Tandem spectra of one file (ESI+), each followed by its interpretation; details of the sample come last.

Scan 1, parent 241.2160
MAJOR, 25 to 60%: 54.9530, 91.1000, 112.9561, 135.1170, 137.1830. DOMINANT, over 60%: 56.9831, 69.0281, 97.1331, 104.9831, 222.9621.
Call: Tentative composition C15H29O2+. Much of the strong signal is not assigned to this ion. RT = 3597 s

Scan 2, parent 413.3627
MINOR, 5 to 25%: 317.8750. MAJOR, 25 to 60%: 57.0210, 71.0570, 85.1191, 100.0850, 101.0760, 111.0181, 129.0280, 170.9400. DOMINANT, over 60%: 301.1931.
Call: No annotation. RT = 3598 s

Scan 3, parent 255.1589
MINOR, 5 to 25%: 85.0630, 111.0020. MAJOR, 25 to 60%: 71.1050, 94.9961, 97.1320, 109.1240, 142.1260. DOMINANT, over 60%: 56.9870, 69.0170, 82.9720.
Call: Not annotated. RT = 3598 s

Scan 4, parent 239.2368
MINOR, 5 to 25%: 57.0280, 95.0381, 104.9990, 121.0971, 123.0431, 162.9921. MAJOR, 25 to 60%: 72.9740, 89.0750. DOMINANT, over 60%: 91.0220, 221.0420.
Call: No annotation. RT = 3598 s

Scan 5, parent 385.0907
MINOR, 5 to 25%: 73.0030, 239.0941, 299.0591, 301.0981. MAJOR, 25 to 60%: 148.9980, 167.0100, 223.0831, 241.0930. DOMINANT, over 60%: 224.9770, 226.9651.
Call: Reads as siloxane background ion. A better scan would help confirm this. RT = 3598 s

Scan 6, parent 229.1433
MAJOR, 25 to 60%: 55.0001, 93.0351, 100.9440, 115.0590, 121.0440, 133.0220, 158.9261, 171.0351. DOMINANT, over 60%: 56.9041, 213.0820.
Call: Tentative composition C12H21O4+. Another ion of the same compound would help confirm this. Much of the strong signal is not assigned to this ion. RT = 3598 s

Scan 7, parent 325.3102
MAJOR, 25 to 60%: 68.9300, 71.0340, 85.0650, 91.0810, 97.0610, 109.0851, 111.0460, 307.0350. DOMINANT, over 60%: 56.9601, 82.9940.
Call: Not annotated. RT = 3598 s

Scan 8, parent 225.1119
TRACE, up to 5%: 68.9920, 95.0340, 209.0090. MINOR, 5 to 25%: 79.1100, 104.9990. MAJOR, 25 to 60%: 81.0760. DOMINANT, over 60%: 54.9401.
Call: The ion is C12H17O4+. A better scan would help confirm this. Much of the strong signal is not assigned to this ion. RT = 3598 s

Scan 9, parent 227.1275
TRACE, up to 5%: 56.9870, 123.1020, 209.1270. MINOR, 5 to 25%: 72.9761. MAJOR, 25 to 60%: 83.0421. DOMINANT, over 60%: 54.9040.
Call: The ion is C12H19O4+. A better scan would help confirm this. Much of the strong signal is not assigned to this ion. RT = 3598 s

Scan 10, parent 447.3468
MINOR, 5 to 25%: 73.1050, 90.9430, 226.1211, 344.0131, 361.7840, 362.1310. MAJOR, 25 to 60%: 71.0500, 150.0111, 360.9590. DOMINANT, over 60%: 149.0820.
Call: Tentative composition C28H47O4+. RT = 3599 s

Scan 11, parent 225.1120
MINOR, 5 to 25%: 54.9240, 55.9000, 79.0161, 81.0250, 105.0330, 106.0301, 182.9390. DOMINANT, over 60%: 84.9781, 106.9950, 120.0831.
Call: The ion is C12H17O4+. A better scan would help confirm this. Much of the strong signal is not assigned to this ion. RT = 3600 s

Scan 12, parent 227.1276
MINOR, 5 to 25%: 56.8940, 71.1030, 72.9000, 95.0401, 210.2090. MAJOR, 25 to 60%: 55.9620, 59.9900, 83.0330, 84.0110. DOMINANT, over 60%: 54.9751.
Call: The ion is C12H19O4+. A better scan would help confirm this. Much of the strong signal is not assigned to this ion. RT = 3600 s

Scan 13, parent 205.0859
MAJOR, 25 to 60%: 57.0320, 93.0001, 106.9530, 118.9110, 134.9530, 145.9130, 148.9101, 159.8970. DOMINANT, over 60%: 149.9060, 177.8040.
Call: Tentative composition C12H13O3+. Much of the strong signal is not assigned to this ion. RT = 3600 s

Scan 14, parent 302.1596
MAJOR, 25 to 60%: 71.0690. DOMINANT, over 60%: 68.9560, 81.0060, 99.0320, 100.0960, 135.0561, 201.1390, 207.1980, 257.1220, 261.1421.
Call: The ion is C14H24NO6+. A better scan would help confirm this. Much of the strong signal is not assigned to this ion. RT = 3600 s

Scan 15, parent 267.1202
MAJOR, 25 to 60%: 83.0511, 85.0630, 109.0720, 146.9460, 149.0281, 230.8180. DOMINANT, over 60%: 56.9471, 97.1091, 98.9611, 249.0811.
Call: No confident match or formula. RT = 3600 s

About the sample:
Species: Homo sapiens
Instrument: Orbitrap Eclipse
Material: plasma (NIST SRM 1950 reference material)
Method: MS/MS in quadrupole linear ion trap
Project: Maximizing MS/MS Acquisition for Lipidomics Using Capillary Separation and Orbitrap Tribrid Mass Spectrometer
Keywords: lipidomics, nanoLC, tribrid instrument
